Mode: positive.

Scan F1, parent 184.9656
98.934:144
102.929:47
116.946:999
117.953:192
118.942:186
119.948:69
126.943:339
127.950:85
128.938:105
Reads as inorganic or metal-containing ion. RT = 9.4 min

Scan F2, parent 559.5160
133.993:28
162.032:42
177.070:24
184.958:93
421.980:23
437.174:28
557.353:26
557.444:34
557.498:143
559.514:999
Reads as inorganic or metal-containing ion. A better scan would help confirm this. RT = 8.4 min

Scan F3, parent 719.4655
575.502:999
576.505:520
599.504:656 C37H68NaO4+
600.507:266
601.515:250
621.483:988 C39H66NaO4+ (H3PO4 lost)
622.486:508
623.500:286 C39H68NaO4+ (HO4P lost)
717.443:323
719.464:417 C39H69NaO8P+ precursor
Tentative composition C39H69NaO8P+. Class: Glycerophospholipids. A better scan would help confirm this. RT = 7.2 min

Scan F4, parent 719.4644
575.503:741
576.509:349
577.516:260 C37H69O4+
599.502:627 C37H68NaO4+
600.511:319
621.485:999 C39H66NaO4+ (H3PO4 lost)
622.492:383 C39H67NaO4+•
623.499:278 C39H68NaO4+ (HO4P lost)
717.447:335
719.466:410 C39H69NaO8P+ precursor
C39H69NaO8P+; most likely C39H69O8P as [M+Na]+. No structure assigned. A better scan would help confirm this. RT = 7.2 min

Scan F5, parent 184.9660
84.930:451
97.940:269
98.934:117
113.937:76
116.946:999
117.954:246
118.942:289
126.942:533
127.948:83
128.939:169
Reads as inorganic or metal-containing ion. RT = 9.4 min

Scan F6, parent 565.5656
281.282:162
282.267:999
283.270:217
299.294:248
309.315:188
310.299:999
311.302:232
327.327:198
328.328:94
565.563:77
Candidate ion formulas, none certain: C36H73N2O2+ (57% of fragment height). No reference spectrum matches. RT = 7.4 min

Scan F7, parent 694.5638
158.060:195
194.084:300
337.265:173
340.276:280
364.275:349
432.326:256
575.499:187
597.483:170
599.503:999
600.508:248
No formula scored well. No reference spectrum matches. RT = 6.7 min

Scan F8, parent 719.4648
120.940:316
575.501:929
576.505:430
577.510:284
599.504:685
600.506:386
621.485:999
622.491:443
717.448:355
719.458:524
Tentative composition C39H69NaO8P+. RT = 7.2 min

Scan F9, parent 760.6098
236.134:226
498.378:170 C28H52NO6+
500.392:600
502.404:196 C32H54O4+•
671.524:491 C42H71O6+ (C4H11NO lost)
672.526:212
673.538:999 C42H73O6+ (C4H9NO lost)
674.542:400
758.591:391
760.607:678 C46H82NO7+ precursor
Tentative composition C46H82NO7+. A better scan would help confirm this. RT = 8.2 min

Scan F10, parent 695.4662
194.084:177
263.226:196
337.264:217
364.278:169 C26H36O+•
575.503:285 C35H68NaO4+
597.486:875 C37H66NaO4+ (H3PO4 lost)
598.488:390
599.501:999 C37H68NaO4+ (HO4P lost)
600.505:435
695.462:206 C37H69NaO8P+ precursor
Probably PA 34:2, C37H69O8P, as [M+Na]+. A better scan would help confirm this. RT = 7.0 min

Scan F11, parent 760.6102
236.132:223
498.381:241 C28H52NO6+
500.391:737
501.394:186
502.406:303
671.523:435 C42H71O6+ (C4H11NO lost)
673.537:999 C42H73O6+ (C4H9NO lost)
674.545:426 C42H74O6+•
758.595:401
760.609:742 C46H82NO7+ precursor
Tentative composition C46H82NO7+. A better scan would help confirm this. RT = 8.2 min

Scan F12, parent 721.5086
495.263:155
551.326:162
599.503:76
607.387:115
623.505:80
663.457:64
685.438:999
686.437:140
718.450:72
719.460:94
Tentative composition C44H70N2O4P+. Another ion of the same compound would help confirm this. Much of the strong signal is not assigned to this ion. RT = 8.5 min

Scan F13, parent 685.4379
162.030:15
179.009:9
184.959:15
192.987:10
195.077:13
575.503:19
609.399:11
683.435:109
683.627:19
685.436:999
Tentative composition C42H63NaO4P+. Another ion of the same compound would help confirm this. RT = 8.4 min

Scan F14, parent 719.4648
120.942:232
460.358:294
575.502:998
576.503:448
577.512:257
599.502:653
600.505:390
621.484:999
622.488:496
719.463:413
Tentative composition C39H69NaO8P+. RT = 7.2 min

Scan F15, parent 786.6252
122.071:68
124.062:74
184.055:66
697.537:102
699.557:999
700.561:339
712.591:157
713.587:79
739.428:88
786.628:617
Low-mass fragments fit 122.071 C6H8N3+. No formula scored well. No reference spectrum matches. RT = 8.8 min

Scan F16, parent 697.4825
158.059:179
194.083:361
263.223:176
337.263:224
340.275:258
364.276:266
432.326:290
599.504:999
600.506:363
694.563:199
C39H70O8P+; most likely C39H69O8P as [M+H]+. No structure assigned. RT = 6.7 min

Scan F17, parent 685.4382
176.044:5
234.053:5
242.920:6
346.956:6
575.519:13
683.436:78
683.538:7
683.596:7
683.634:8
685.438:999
The ion is C42H63NaO4P+. Another ion of the same compound would help confirm this. RT = 8.4 min

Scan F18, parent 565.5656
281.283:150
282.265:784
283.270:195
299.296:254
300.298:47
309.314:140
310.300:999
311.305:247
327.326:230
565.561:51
Candidate ion formulas, none certain: C36H73N2O2+ (63% of fragment height). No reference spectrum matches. RT = 7.3 min

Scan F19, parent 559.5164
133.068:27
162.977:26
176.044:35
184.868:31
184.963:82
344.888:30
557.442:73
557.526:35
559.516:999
Reads as inorganic or metal-containing ion. RT = 8.3 min

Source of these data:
Instrument: impact HD
Run type: pooled QC
Data set: Mount Pisgah Mushrooms 2019 Samples
Keywords: Mushrooms, Mount Pisgah
